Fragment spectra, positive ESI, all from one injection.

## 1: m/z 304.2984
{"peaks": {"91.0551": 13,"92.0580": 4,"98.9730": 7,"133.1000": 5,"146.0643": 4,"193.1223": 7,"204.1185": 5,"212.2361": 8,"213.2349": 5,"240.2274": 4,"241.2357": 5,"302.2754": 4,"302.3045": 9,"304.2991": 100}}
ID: The ion is C21H38N+. This scan alone may not settle the call. Eluted at 6.1 min.

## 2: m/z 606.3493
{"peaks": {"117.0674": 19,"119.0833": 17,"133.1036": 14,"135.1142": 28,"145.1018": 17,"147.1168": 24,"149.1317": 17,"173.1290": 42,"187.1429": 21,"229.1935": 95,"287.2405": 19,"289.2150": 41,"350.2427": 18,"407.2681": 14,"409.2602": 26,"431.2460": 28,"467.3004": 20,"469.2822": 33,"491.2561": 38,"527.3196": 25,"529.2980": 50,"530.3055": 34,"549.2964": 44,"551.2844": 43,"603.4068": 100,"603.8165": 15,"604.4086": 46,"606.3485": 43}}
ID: Ion formula probably C29H52NO12+. This scan alone may not settle the call. Eluted at 6.0 min.

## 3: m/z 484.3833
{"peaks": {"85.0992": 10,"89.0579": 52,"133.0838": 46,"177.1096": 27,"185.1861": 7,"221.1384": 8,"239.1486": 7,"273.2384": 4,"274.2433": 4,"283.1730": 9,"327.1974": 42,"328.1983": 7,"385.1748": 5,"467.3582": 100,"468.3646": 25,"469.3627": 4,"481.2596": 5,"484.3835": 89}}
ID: Ion formula probably C24H54NO8+. This scan alone may not settle the call. Eluted at 6.0 min.

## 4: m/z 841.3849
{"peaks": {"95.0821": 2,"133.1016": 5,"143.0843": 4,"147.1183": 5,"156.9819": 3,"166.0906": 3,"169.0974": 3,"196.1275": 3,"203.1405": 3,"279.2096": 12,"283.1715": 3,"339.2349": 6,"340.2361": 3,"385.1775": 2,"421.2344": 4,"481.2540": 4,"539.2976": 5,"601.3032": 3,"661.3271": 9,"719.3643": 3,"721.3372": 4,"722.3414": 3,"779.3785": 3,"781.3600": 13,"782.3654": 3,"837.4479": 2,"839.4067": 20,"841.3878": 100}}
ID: Losses from the precursor: C2H4O2 to 781.3600. By mass alone: 133.1016 C10H13+. Eluted at 6.1 min.

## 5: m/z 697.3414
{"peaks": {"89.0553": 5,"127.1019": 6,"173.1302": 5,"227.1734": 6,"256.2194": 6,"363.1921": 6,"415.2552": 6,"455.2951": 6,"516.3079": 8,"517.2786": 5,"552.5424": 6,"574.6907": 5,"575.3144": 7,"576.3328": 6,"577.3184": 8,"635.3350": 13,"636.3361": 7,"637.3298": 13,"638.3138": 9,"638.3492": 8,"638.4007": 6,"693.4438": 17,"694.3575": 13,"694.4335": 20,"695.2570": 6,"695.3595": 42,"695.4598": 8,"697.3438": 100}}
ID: Ion formula probably C33H54NaO14+. This scan alone may not settle the call. Eluted at 6.0 min.

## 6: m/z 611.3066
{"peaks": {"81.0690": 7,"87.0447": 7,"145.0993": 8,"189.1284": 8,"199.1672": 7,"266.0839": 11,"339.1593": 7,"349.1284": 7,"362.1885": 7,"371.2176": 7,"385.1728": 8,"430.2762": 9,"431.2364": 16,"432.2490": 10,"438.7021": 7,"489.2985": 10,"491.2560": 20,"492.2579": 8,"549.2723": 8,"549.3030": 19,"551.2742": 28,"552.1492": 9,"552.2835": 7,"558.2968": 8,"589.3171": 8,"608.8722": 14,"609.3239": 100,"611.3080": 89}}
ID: By mass alone: 87.0447 C4H7O2+, 81.0690 C6H9+. Eluted at 5.9 min.

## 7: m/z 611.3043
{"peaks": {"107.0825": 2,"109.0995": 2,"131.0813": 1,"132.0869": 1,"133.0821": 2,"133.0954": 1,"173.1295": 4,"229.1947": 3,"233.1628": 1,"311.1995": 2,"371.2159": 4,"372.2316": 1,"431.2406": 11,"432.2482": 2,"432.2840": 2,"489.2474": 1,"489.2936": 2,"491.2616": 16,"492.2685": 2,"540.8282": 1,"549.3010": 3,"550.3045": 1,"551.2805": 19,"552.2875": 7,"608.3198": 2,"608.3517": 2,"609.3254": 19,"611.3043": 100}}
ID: Ion formula probably C29H48NaO12+. This scan alone may not settle the call. Eluted at 6.0 min.
Assigned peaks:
  229.1947 C17H25+
  431.2406 C23H36NaO6+
  549.3010 C28H46NaO9+ loss of CH2O3
  551.2805 C27H44NaO10+ loss of C2H4O2
  552.2875 C27H45NaO10+•
  611.3043 C29H48NaO12+ (precursor)

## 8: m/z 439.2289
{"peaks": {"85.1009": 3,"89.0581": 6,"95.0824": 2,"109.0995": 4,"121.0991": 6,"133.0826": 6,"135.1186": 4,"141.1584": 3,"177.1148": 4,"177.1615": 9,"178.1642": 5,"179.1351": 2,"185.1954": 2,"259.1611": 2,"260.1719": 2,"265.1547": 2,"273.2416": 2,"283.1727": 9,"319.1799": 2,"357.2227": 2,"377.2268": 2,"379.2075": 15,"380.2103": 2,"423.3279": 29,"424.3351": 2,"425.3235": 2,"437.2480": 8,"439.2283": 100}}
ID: Likely formula C21H36O8 ([M+Na]+, ion C21H36NaO8+). Eluted at 6.0 min.

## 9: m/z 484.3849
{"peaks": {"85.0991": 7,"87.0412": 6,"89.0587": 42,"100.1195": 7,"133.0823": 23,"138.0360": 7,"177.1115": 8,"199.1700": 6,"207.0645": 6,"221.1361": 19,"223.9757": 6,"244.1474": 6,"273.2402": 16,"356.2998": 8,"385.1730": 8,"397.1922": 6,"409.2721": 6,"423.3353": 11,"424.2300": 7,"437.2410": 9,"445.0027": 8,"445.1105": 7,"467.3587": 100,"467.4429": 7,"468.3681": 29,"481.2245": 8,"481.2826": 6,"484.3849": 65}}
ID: Ion formula probably C24H54NO8+. This scan alone may not settle the call. Eluted at 6.0 min.
Ranked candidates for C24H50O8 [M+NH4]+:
  CCCCCCCCCCOCCOCCOCCOCCOCCOCCOCCO 0.30
  CCCCCCC(CCC)OCCOCCOCCOCCOCCOCCOCCO 0.03
  something else 0.67
Assigned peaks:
  89.0587 C4H9O2+
  177.1115 C8H17O4+
  199.1700 C12H23O2+
  467.3587 C24H51O8+ loss of NH3
  484.3849 C24H54NO8+ (precursor)

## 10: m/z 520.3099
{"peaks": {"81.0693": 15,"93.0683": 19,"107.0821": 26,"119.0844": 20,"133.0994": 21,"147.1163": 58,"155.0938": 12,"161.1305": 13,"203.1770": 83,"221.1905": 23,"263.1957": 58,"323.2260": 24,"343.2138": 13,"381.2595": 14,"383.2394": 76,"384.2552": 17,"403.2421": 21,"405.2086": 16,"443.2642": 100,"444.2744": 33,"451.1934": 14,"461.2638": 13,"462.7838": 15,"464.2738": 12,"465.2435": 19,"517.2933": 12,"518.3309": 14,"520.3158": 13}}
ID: Ion formula probably C25H46NO10+. This scan alone may not settle the call. Eluted at 5.9 min.

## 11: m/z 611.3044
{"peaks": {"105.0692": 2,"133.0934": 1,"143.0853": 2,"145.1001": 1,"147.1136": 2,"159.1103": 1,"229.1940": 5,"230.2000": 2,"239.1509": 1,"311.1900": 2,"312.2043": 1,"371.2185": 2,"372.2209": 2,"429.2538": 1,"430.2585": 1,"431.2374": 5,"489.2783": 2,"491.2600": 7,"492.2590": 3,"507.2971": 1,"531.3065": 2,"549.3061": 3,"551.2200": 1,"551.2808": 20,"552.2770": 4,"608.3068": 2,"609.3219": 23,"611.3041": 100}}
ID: Ion formula probably C29H48NaO12+. This scan alone may not settle the call. Eluted at 6.0 min.
Assigned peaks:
  105.0692 C8H9+
  143.0853 C11H11+
  145.1001 C11H13+
  229.1940 C17H25+
  371.2185 C21H32NaO4+
  431.2374 C23H36NaO6+
  489.2783 C26H42NaO7+
  507.2971 C28H43O8+
  551.2808 C27H44NaO10+ loss of C2H4O2
  611.3041 C29H48NaO12+ (precursor)

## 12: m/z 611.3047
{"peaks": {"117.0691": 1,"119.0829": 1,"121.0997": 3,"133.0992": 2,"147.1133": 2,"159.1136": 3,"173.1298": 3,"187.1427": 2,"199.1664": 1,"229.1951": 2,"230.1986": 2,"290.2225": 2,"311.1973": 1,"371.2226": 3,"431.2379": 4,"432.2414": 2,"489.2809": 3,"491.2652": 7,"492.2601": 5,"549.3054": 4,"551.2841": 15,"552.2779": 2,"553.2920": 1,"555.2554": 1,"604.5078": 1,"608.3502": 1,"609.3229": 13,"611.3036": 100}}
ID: Ion formula probably C29H48NaO12+. This scan alone may not settle the call. Eluted at 6.1 min.
Assigned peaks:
  117.0691 C9H9+
  229.1951 C17H25+
  311.1973 C19H28NaO2+
  431.2379 C23H36NaO6+
  491.2652 C27H39O8+
  549.3054 C28H46NaO9+ loss of CH2O3
  611.3036 C29H48NaO12+ (precursor)

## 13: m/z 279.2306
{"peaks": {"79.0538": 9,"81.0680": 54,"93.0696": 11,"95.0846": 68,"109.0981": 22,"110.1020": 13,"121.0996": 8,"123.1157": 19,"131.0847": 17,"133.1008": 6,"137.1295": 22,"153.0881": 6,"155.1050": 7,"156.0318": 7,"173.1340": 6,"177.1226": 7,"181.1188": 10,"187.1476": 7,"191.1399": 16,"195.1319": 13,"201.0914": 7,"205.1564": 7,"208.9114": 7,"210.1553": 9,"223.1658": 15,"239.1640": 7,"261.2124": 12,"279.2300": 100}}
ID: A weak lead: FA 18:3, C18H30O2, [M+H]+. Eluted at 6.0 min.

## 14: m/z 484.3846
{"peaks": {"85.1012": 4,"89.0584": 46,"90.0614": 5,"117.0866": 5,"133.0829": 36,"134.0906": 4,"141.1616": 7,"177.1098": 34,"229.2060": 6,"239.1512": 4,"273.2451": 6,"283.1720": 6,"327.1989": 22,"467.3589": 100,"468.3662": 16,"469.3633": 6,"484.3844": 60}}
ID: Ion formula probably C24H54NO8+. This scan alone may not settle the call. Eluted at 6.0 min.

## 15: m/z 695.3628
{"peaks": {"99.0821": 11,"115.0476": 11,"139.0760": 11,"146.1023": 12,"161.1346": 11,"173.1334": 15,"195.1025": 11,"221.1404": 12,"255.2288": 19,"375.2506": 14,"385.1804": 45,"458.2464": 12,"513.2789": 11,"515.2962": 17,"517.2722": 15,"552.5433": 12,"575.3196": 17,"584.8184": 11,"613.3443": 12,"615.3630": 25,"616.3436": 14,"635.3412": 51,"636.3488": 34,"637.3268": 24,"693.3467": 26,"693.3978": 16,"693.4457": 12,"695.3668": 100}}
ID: Ion formula probably C36H55O13+. This scan alone may not settle the call. Eluted at 6.1 min.

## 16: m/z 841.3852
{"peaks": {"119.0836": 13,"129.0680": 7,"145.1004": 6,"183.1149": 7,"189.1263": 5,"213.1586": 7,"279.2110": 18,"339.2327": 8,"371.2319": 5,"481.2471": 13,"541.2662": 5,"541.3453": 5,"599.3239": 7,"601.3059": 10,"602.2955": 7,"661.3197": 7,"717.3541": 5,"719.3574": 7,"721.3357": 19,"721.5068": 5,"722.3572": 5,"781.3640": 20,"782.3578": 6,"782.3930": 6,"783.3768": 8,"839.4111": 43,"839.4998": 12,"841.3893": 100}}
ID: Losses from the precursor: C2H4O2 to 781.3640, C6H12O6 to 661.3197. By mass alone: 145.1004 C11H13+. Eluted at 6.0 min.

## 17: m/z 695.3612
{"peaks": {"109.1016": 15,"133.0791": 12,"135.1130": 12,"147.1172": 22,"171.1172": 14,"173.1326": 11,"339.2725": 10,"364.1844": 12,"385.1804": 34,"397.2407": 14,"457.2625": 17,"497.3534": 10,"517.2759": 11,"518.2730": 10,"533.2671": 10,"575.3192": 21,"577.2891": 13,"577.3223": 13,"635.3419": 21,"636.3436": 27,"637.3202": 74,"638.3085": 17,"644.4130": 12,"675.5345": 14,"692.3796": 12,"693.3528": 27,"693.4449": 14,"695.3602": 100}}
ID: Ion formula probably C36H55O13+. This scan alone may not settle the call. Eluted at 6.1 min.
Assigned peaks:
  109.1016 C8H13+
  147.1172 C11H15+
  171.1172 C13H15+
  173.1326 C13H17+
  397.2407 C18H37O9+
  457.2625 C20H41O11+
  517.2759 C29H41O8+
  518.2730 C25H42O11+•
  575.3192 C32H47O9+
  577.3223 C28H49O12+
  635.3419 C34H51O11+ loss of C2H4O2
  637.3202 C33H49O12+ loss of C3H6O

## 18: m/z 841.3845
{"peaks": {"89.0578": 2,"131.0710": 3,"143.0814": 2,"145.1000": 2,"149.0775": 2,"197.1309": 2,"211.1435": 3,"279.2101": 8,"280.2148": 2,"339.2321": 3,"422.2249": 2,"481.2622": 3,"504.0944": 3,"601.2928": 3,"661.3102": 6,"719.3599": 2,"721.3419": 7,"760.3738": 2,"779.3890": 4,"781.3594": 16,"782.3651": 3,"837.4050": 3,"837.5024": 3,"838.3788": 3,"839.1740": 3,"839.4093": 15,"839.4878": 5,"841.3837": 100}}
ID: Ion formula probably C39H62NaO18+. This ion alone may not settle the call. Eluted at 6.1 min.

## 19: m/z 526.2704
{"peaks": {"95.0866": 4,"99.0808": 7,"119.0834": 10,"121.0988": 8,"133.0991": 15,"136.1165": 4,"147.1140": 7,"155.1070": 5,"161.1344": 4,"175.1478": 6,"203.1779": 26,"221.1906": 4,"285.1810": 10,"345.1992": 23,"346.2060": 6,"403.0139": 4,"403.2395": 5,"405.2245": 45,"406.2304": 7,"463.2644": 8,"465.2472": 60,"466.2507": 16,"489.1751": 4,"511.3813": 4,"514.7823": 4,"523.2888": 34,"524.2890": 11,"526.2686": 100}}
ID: Losses from the precursor: C6H12O6 to 346.2060. By mass alone: 155.1070 C9H15O2+, 99.0808 C6H11O+. Eluted at 5.9 min.

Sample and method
Sample origin: Homo sapiens
Mass spectrometer: maXis impact HD
Study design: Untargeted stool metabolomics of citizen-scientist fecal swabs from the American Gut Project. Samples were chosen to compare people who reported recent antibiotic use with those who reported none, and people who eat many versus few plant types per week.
Extract: 90% ethanol-water
Material: stool (fecal swab)
Method: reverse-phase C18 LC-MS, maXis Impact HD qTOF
Project: American Gut Phase 1 - Metabolomics
